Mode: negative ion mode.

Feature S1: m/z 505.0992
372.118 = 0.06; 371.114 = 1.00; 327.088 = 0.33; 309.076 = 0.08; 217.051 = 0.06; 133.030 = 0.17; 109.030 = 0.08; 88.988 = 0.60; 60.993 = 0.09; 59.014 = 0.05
Tentative composition C23H21O13-. Collision energy 27.5.
Assigned peaks: m/z 371.114 C20H19O7- (C3H2O6 lost); m/z 327.088 C18H15O6- (C5H6O7 lost); m/z 217.051 C12H9O4-; m/z 133.030 C8H5O2-; m/z 109.030 C6H5O2-; m/z 88.988 C2HO4-; m/z 60.993 CHO3-; m/z 59.014 C2H3O2-

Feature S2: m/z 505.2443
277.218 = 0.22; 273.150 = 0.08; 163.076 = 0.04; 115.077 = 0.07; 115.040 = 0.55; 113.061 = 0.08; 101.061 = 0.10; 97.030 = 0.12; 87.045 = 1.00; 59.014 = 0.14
Tentative composition C27H37O9-. Collision energy 27.5.
Assigned peaks: m/z 277.218 C18H29O2-; m/z 273.150 C17H21O3-; m/z 163.076 C10H11O2-; m/z 115.077 C6H11O2-; m/z 115.040 C5H7O3-; m/z 113.061 C6H9O2-; m/z 101.061 C5H9O2-; m/z 97.030 C5H5O2-; m/z 87.045 C4H7O2-; m/z 59.014 C2H3O2-

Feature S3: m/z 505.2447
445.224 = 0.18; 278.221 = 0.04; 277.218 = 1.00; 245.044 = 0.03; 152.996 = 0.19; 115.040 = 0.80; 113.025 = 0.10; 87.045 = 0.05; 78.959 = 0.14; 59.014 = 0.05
Tentative composition C27H37O9-. Collision energy 27.5.
Assigned peaks: m/z 445.224 C25H33O7- (C2H4O2 lost); m/z 277.218 C18H29O2-; m/z 115.040 C5H7O3-; m/z 113.025 C5H5O3-; m/z 87.045 C4H7O2-; m/z 59.014 C2H3O2-

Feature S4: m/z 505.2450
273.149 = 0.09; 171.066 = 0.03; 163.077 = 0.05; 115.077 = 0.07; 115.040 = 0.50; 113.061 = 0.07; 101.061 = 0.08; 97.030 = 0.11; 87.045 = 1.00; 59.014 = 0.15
Tentative composition C27H37O9-. Collision energy 27.5.
Assigned peaks: m/z 273.149 C17H21O3-; m/z 163.077 C10H11O2-; m/z 115.077 C6H11O2-; m/z 115.040 C5H7O3-; m/z 113.061 C6H9O2-; m/z 101.061 C5H9O2-; m/z 97.030 C5H5O2-; m/z 87.045 C4H7O2-; m/z 59.014 C2H3O2-

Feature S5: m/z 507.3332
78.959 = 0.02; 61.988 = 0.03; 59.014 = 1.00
Tentative composition C29H47O7-. Collision energy 27.5.
Assigned peaks: m/z 59.014 C2H3O2-

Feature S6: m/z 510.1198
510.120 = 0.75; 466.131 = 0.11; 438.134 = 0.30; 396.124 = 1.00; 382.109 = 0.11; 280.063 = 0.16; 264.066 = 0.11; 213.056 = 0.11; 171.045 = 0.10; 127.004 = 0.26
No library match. Candidate ion formulas, none certain: C29H20NO8- (100% of fragment height). If C29H20NO8-: fragment formulas: 466.131 C28H20NO6-, 438.134 C27H20NO5-, 396.124 C25H18NO4-, 382.109 C24H16NO4-, 280.063 C16H10NO4-, 264.066 C16H10NO3-, 213.056 C13H9O3-, 171.045 C11H7O2-, 127.004 C5H3O4-. Losses from the precursor: CO2 to 466.131. Collision energy 27.5.

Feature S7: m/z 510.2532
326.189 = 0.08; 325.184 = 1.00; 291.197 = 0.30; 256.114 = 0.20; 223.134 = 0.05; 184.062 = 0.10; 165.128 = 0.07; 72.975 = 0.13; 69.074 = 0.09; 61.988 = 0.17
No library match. Candidate ion formulas, none certain: C26H40NO7S- (90% of fragment height). If C26H40NO7S-: assigned ions: 325.184 C18H29O3S-, 291.197 C18H27O3-, 223.134 C13H19O3-, 184.062 C8H10NO4-, 165.128 C11H17O-, 72.975 C2HOS-. Collision energy 27.5.

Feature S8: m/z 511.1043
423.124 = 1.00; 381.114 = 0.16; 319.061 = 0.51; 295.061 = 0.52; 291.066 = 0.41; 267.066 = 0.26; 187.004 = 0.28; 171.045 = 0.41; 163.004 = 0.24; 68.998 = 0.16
Tentative composition C29H19O9-. Collision energy 27.5.
Assigned peaks: m/z 423.124 C27H19O5- (C2O4 lost); m/z 381.114 C25H17O4- (C4H2O5 lost); m/z 319.061 C19H11O5- (C10H8O4 lost); m/z 295.061 C17H11O5-; m/z 291.066 C18H11O4-; m/z 267.066 C16H11O4-; m/z 171.045 C11H7O2-; m/z 68.998 C3HO2-

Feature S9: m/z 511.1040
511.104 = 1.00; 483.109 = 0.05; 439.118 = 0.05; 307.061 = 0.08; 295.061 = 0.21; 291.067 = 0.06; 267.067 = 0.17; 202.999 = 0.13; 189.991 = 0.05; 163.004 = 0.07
Tentative composition C29H19O9-. Collision energy 27.5.
Assigned peaks: m/z 511.104 C29H19O9- (precursor); m/z 483.109 C28H19O8- (CO lost); m/z 307.061 C18H11O5-; m/z 295.061 C17H11O5-; m/z 291.067 C18H11O4-; m/z 267.067 C16H11O4-

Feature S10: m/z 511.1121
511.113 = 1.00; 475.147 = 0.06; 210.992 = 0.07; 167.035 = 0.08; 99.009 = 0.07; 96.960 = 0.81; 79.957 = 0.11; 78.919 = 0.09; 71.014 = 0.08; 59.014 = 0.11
C19H27O14S-; most likely C19H28O14S as [M-H]-. No structure assigned. Collision energy 27.5.
Assigned peaks: m/z 511.113 C19H27O14S- (precursor); m/z 210.992 C5H7O7S-; m/z 167.035 C8H7O4-; m/z 99.009 C4H3O3-; m/z 96.960 HO4S-; m/z 71.014 C3H3O2-; m/z 59.014 C2H3O2-
Ranked candidates for C19H28O14S [M-H]-: O=S(=O)(O)OC1C(O)C(CO)OC(OC2C(CO)OC(OCc3ccccc3)C(O)C2O)C1O, p=0.29; something else, p=0.71

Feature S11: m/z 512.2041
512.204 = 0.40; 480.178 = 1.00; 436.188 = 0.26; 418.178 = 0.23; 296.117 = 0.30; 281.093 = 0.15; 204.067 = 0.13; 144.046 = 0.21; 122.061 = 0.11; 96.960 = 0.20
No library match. Candidate ion formulas, none certain: C26H30N3O8- (90% of fragment height). Top candidate: [M-H]- of C26H31N3O8. If C26H30N3O8-: assigned ions: 480.178 C25H26N3O7-, 436.188 C24H26N3O5-, 418.178 C24H24N3O4-, 281.093 C16H13N2O3-, 204.067 C11H10NO3-, 144.046 C9H6NO-, 122.061 C7H8NO-. Losses from the precursor: CH4O to 480.178. Collision energy 27.5.

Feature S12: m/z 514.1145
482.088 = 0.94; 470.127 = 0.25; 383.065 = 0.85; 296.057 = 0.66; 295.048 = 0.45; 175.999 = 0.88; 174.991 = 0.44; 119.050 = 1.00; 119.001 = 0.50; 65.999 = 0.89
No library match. Formula: undetermined. Losses from the precursor: CH4O to 482.088. Collision energy 27.5.

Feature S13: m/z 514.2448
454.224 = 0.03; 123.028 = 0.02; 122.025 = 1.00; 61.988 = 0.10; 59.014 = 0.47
Tentative composition C28H36NO8-. Collision energy 27.5.
Assigned peaks: m/z 122.025 C6H4NO2-; m/z 59.014 C2H3O2-

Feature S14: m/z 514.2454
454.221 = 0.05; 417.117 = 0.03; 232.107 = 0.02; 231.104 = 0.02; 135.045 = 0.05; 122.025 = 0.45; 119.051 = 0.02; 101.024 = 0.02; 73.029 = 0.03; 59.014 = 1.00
Tentative composition C28H36NO8-. Collision energy 27.5.
Assigned peaks: m/z 135.045 C8H7O2-; m/z 122.025 C6H4NO2-; m/z 59.014 C2H3O2-

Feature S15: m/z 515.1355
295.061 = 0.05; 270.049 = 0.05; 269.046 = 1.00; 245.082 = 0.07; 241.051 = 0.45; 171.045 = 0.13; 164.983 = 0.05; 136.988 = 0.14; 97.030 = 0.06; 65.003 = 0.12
C29H23O9-; most likely C29H24O9 as [M-H]-. No structure assigned. Collision energy 27.5.
Assigned peaks: m/z 295.061 C17H11O5-; m/z 269.046 C15H9O5-; m/z 245.082 C14H13O4-; m/z 241.051 C14H9O4-; m/z 171.045 C11H7O2-; m/z 97.030 C5H5O2-; m/z 65.003 C4HO-

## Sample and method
Species named by the depositors: Scutellaria barbata
Acquired on: Q Exactive
Dataset: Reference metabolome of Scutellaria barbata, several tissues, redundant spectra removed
